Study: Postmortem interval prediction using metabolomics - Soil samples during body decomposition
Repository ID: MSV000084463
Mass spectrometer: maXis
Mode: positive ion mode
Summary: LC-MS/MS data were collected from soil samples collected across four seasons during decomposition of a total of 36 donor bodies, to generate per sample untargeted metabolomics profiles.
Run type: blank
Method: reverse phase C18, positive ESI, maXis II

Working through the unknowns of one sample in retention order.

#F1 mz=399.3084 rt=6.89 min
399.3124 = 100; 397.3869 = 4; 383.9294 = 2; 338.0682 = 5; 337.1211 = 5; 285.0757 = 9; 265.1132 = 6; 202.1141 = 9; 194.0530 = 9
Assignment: The ion is C21H44NaO5+. This ion alone may not settle the call.

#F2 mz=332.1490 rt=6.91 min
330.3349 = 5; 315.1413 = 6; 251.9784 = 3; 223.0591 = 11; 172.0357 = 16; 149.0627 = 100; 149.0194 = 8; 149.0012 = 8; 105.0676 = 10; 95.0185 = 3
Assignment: The ion is C18H22NO5+. This scan alone may not settle the call. Much of the strong signal is not assigned to this ion.

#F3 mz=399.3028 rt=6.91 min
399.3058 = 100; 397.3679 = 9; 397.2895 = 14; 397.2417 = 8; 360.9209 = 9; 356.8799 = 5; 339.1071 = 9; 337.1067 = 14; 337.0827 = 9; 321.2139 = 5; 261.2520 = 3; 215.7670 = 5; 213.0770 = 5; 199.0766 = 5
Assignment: Ion formula probably C21H44NaO5+. This ion alone may not settle the call.

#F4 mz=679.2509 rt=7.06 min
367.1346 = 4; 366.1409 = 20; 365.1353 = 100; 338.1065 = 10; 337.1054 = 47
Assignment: Ranked ion formulas (unconfirmed): C33H43O15+ (97% of fragment height). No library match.

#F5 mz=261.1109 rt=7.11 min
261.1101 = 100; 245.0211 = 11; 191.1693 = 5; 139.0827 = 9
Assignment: The ion is C13H18NaO4+. This ion alone may not settle the call.

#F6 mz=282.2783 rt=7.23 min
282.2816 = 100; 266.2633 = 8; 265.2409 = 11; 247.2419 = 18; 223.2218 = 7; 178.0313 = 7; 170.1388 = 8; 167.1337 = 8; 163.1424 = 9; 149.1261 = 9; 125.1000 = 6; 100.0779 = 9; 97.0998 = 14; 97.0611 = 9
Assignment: C18H36NO+; most likely C18H35NO as [M+H]+. No structure assigned.

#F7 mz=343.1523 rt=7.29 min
341.2880 = 7; 341.2574 = 5; 341.2130 = 3; 340.9267 = 2; 327.6539 = 2; 326.8453 = 3; 303.0264 = 4; 301.0707 = 2; 283.0965 = 4; 164.0795 = 13; 163.0758 = 100 (C10H11O2+); 163.0366 = 11; 105.0378 = 3; 105.0089 = 6
Assignment: Tentatively Di(propylene glycol) dibenzoate, CC(COCC(C)OC(=O)c1ccccc1)OC(=O)c1ccccc1 (C20H22O5, [M+H]+). Class: Benzene and substituted derivatives. This scan alone may not settle the call.
Possible structures for C20H22O5 [M+H]+ (probability): Di(propylene glycol) dibenzoate, CC(COCC(C)OC(=O)c1ccccc1)OC(=O)c1ccccc1 (0.57); 2-(2-benzoyloxypropoxy)propyl benzoate, CC(COC(=O)c1ccccc1)OCC(C)OC(=O)c1ccccc1 (0.10); 3-(3-benzoyloxypropoxy)propyl benzoate, O=C(OCCCOCCCOC(=O)c1ccccc1)c1ccccc1 (0.09); 2-(1-benzoyloxypropan-2-yloxy)propyl benzoate, CC(COC(=O)c1ccccc1)OC(C)COC(=O)c1ccccc1 (0.08); something else (0.16)

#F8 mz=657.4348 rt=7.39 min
546.3197 = 24; 545.3104 = 100 (C31H45O8+); 527.2992 = 24 (C31H43O7+); 490.2588 = 15; 489.2554 = 53; 489.1872 = 11; 471.2305 = 13; 433.1873 = 24 (C23H29O8+); 415.1723 = 13 (C23H27O7+); 324.1867 = 13; 323.1863 = 95 (C18H27O5+); 267.1217 = 54 (C14H19O5+); 219.1761 = 13 (C15H23O+); 163.1122 = 16 (C11H15O+)
Assignment: Tentatively CC(C)(C)c1cc(CCC(=O)OCC(CO)(CO)COC(=O)CCc2cc(C(C)(C)C)c(O)c(C(C)(C)C)c2)cc(C(C)(C)C)c1O (C39H60O8, [M+H]+). Class: Benzene and substituted derivatives.
Possible structures for C39H60O8 [M+H]+ (probability): CC(C)(C)c1cc(CCC(=O)OCC(CO)(CO)COC(=O)CCc2cc(C(C)(C)C)c(O)c(C(C)(C)C)c2)cc(C(C)(C)C)c1O (0.57); CC(C)(C)c1cc(CCC(=O)OCC(C)(COC(=O)CCc2cc(C(C)(C)C)c(O)c(C(C)(C)C)c2)C(O)O)cc(C(C)(C)C)c1O (0.04); something else (0.39)

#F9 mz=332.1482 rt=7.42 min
330.0830 = 9; 329.9905 = 9; 315.2910 = 7; 315.1210 = 18 (C18H19O5+ (loss of NH3)); 178.9959 = 10; 152.9524 = 3; 150.0624 = 21; 149.0614 = 100 (C9H9O2+); 149.0265 = 17; 111.1065 = 16; 94.9968 = 16 (CH3O5+)
Assignment: C18H22NO5+; most likely C18H18O5 as [M+NH4]+. No structure assigned.
Possible structures for C18H18O5 [M+NH4]+ (probability): Diethylene glycol dibenzoate, O=C(OCCOCCOC(=O)c1ccccc1)c1ccccc1 (0.26); something else (0.74)

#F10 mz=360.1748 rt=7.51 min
345.3348 = 14; 317.0368 = 10; 163.0759 = 100 (C10H11O2+); 163.0316 = 14
Assignment: The ion is C20H26NO5+. This scan alone may not settle the call.

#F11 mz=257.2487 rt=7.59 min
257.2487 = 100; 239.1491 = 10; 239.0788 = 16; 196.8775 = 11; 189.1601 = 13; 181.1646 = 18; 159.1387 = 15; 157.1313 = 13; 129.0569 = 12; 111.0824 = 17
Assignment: Ion formula probably C16H33O2+. This scan alone may not settle the call.

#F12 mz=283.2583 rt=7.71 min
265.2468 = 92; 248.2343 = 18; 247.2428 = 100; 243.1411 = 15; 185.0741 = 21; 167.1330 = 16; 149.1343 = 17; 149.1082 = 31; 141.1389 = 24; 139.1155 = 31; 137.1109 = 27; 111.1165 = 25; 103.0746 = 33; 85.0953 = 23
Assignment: Losses from the precursor: H2O to 265.2468. No formula scored well. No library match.

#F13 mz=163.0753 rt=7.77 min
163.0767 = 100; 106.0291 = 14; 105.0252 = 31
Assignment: Ion formula probably C10H11O2+. This scan alone may not settle the call.

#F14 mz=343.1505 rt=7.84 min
341.2690 = 11; 302.2392 = 9; 250.0381 = 9; 230.2008 = 3; 218.9640 = 4; 164.0649 = 19; 163.0764 = 100 (C10H11O2+ from *CC(C)OC(=O)c1ccccc1); 163.0325 = 7; 105.0293 = 27
Assignment: [M+H]+ of C20H22O5, probably Di(propylene glycol) dibenzoate, CC(COCC(C)OC(=O)c1ccccc1)OC(=O)c1ccccc1. This scan alone may not settle the call.
Possible structures for C20H22O5 [M+H]+ (probability): Di(propylene glycol) dibenzoate, CC(COCC(C)OC(=O)c1ccccc1)OC(=O)c1ccccc1 (0.76); 2-(2-benzoyloxypropoxy)propyl benzoate, CC(COC(=O)c1ccccc1)OCC(C)OC(=O)c1ccccc1 (0.04); something else (0.20)

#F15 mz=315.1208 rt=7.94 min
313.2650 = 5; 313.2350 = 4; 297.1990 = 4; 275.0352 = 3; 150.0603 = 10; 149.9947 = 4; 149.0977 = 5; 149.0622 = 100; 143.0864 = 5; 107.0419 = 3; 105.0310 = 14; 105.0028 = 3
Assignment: The ion is C18H19O5+. This scan alone may not settle the call. Much of the strong signal is not assigned to this ion.

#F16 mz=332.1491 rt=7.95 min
330.2372 = 6; 315.1233 = 6 (C18H19O5+ (loss of NH3)); 314.2903 = 2; 235.0831 = 4; 207.1947 = 3; 207.1296 = 5; 158.1009 = 8; 150.0614 = 10; 149.1969 = 5; 149.0604 = 100 (C9H9O2+); 149.0031 = 7; 109.1043 = 7
Assignment: Ion formula probably C18H22NO5+.
Possible structures for C18H18O5 [M+NH4]+ (probability): Diethylene glycol dibenzoate, O=C(OCCOCCOC(=O)c1ccccc1)c1ccccc1 (0.36); something else (0.64)

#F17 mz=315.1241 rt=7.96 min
313.2952 = 6; 303.2592 = 6; 286.0928 = 4; 279.2395 = 3; 220.9508 = 2; 151.0661 = 5; 150.0631 = 20; 150.0047 = 5; 149.0608 = 100 (C9H9O2+ from *CCOC(=O)c1ccccc1); 149.0154 = 10; 117.0760 = 6; 105.0327 = 11 (C7H5O+ benzoyl); 95.0828 = 5; 95.0193 = 6
Assignment: [M+H]+ of C18H18O5, probably Diethylene glycol dibenzoate, O=C(OCCOCCOC(=O)c1ccccc1)c1ccccc1.
Possible structures for C18H18O5 [M+H]+ (probability): Diethylene glycol dibenzoate, O=C(OCCOCCOC(=O)c1ccccc1)c1ccccc1 (0.85); something else (0.15)

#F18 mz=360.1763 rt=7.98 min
358.3531 = 10; 344.3189 = 7; 341.3141 = 6; 331.9212 = 10; 319.1927 = 15; 301.1522 = 11; 295.1661 = 6; 291.0637 = 5; 273.7157 = 4; 269.2655 = 7; 164.0903 = 15 (C6H14NO4+); 164.0759 = 12; 163.0770 = 100 (C10H11O2+); 105.0371 = 10
Assignment: Tentatively Di(propylene glycol) dibenzoate, CC(COCC(C)OC(=O)c1ccccc1)OC(=O)c1ccccc1 (C20H22O5, [M+NH4]+). Class: Benzene and substituted derivatives. This scan alone may not settle the call.
Possible structures for C20H22O5 [M+NH4]+ (probability): Di(propylene glycol) dibenzoate, CC(COCC(C)OC(=O)c1ccccc1)OC(=O)c1ccccc1 (0.56); 2-(2-benzoyloxypropoxy)propyl benzoate, CC(COC(=O)c1ccccc1)OCC(C)OC(=O)c1ccccc1 (0.10); 2-(1-benzoyloxypropan-2-yloxy)propyl benzoate, CC(COC(=O)c1ccccc1)OC(C)COC(=O)c1ccccc1 (0.05); 3-(3-benzoyloxypropoxy)propyl benzoate, O=C(OCCCOCCCOC(=O)c1ccccc1)c1ccccc1 (0.04); something else (0.25)

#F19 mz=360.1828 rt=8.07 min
358.3412 = 10; 346.2996 = 3; 343.9539 = 5; 343.1918 = 9; 343.1262 = 7; 342.3643 = 6; 304.1645 = 16; 273.1898 = 12; 165.0777 = 13; 164.0833 = 35; 163.0760 = 100 (C10H11O2+); 105.0368 = 11; 105.0201 = 11
Assignment: Tentatively Di(propylene glycol) dibenzoate, CC(COCC(C)OC(=O)c1ccccc1)OC(=O)c1ccccc1 or a related isomer (C20H22O5, [M+NH4]+). This scan alone may not settle the call.
Possible structures for C20H22O5 [M+NH4]+ (probability): Di(propylene glycol) dibenzoate, CC(COCC(C)OC(=O)c1ccccc1)OC(=O)c1ccccc1 (0.16); 3-(3-benzoyloxypropoxy)propyl benzoate, O=C(OCCCOCCCOC(=O)c1ccccc1)c1ccccc1 (0.06); 2-(2-benzoyloxypropoxy)propyl benzoate, CC(COC(=O)c1ccccc1)OCC(C)OC(=O)c1ccccc1 (0.05); 2-(1-benzoyloxypropan-2-yloxy)propyl benzoate, CC(COC(=O)c1ccccc1)OC(C)COC(=O)c1ccccc1 (0.04); something else (0.69)

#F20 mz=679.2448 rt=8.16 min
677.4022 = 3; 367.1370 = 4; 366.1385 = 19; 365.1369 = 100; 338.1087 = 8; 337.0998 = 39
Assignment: Ranked ion formulas (unconfirmed): C29H43O18+ (94% of fragment height). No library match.

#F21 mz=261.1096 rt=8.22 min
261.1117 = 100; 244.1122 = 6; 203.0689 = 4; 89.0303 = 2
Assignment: Ion formula probably C13H18NaO4+. This ion alone may not settle the call.

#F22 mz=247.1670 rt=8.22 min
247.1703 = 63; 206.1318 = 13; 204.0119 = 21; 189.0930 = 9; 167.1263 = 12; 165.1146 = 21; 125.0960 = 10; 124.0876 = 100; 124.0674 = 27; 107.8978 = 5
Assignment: Possibly a dimer of the ion at 124.0876. Ranked ion formulas (unconfirmed): C16H23O2+ (50% of fragment height). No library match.

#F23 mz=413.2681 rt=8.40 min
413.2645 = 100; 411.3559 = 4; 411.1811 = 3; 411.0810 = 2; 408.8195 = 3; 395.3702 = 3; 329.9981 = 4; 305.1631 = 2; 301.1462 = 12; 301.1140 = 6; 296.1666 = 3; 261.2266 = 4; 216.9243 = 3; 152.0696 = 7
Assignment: Ion formula probably C24H38NaO4+. This scan alone may not settle the call.

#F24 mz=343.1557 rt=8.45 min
341.2745 = 4; 341.1469 = 7; 341.1229 = 7; 215.0437 = 6; 207.1143 = 7 (C16H15+); 171.1599 = 5; 165.0315 = 4; 164.0760 = 11; 163.0771 = 100 (C10H11O2+ from *CC(C)OC(=O)c1ccccc1); 158.9599 = 5; 106.0406 = 6; 105.0359 = 17
Assignment: [M+H]+ of C20H22O5, probably Di(propylene glycol) dibenzoate, CC(COCC(C)OC(=O)c1ccccc1)OC(=O)c1ccccc1. This scan alone may not settle the call.
Possible structures for C20H22O5 [M+H]+ (probability): Di(propylene glycol) dibenzoate, CC(COCC(C)OC(=O)c1ccccc1)OC(=O)c1ccccc1 (0.76); something else (0.24)

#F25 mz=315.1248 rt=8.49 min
313.3134 = 10; 297.2084 = 5; 209.1311 = 8 (C16H17+); 207.7655 = 3; 150.0594 = 33; 149.0611 = 100 (C9H9O2+ from *CCOC(=O)c1ccccc1)
Assignment: [M+H]+ of C18H18O5, probably Diethylene glycol dibenzoate, O=C(OCCOCCOC(=O)c1ccccc1)c1ccccc1. This scan alone may not settle the call.
Possible structures for C18H18O5 [M+H]+ (probability): Diethylene glycol dibenzoate, O=C(OCCOCCOC(=O)c1ccccc1)c1ccccc1 (0.86); something else (0.14)

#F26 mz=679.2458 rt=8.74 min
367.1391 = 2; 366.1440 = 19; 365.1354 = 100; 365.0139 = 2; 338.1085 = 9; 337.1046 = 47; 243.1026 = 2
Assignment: Ranked ion formulas (unconfirmed): C29H43O18+ (100% of fragment height). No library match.

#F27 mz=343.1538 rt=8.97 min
341.2832 = 11; 341.1006 = 4; 341.0540 = 4; 301.1486 = 5; 239.0498 = 7; 167.0067 = 3; 164.0751 = 14; 163.0759 = 100 (C10H11O2+); 163.0314 = 9; 162.9346 = 4; 147.8624 = 6; 105.0331 = 15 (C7H5O+)
Assignment: Tentatively Di(propylene glycol) dibenzoate, CC(COCC(C)OC(=O)c1ccccc1)OC(=O)c1ccccc1 (C20H22O5, [M+H]+). Class: Benzene and substituted derivatives. This scan alone may not settle the call.
Possible structures for C20H22O5 [M+H]+ (probability): Di(propylene glycol) dibenzoate, CC(COCC(C)OC(=O)c1ccccc1)OC(=O)c1ccccc1 (0.57); 2-(2-benzoyloxypropoxy)propyl benzoate, CC(COC(=O)c1ccccc1)OCC(C)OC(=O)c1ccccc1 (0.10); 3-(3-benzoyloxypropoxy)propyl benzoate, O=C(OCCCOCCCOC(=O)c1ccccc1)c1ccccc1 (0.09); 2-(1-benzoyloxypropan-2-yloxy)propyl benzoate, CC(COC(=O)c1ccccc1)OC(C)COC(=O)c1ccccc1 (0.08); something else (0.16)

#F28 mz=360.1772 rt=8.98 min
358.2916 = 3; 343.1611 = 10; 343.1203 = 5; 333.3086 = 6; 316.2008 = 9; 283.1711 = 10 (C19H23O2+ (loss of CH3NO3)); 221.1160 = 5 (C13H17O3+); 220.0800 = 8; 191.8979 = 5; 164.0692 = 15 (C9H10NO2+); 163.0740 = 100 (C10H11O2+); 106.0396 = 11; 105.0347 = 10 (C7H5O+); 105.0187 = 8 (C3H5O4+)
Assignment: Tentatively Di(propylene glycol) dibenzoate, CC(COCC(C)OC(=O)c1ccccc1)OC(=O)c1ccccc1 (C20H22O5, [M+NH4]+). Class: Benzene and substituted derivatives. This scan alone may not settle the call.
Possible structures for C20H22O5 [M+NH4]+ (probability): Di(propylene glycol) dibenzoate, CC(COCC(C)OC(=O)c1ccccc1)OC(=O)c1ccccc1 (0.56); 2-(2-benzoyloxypropoxy)propyl benzoate, CC(COC(=O)c1ccccc1)OCC(C)OC(=O)c1ccccc1 (0.10); 2-(1-benzoyloxypropan-2-yloxy)propyl benzoate, CC(COC(=O)c1ccccc1)OC(C)COC(=O)c1ccccc1 (0.05); 3-(3-benzoyloxypropoxy)propyl benzoate, O=C(OCCCOCCCOC(=O)c1ccccc1)c1ccccc1 (0.04); something else (0.25)

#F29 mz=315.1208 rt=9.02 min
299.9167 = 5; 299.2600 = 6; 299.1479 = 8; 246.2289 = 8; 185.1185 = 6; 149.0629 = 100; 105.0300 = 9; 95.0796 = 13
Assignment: The ion is C18H19O5+. This scan alone may not settle the call. Much of the strong signal is not assigned to this ion.
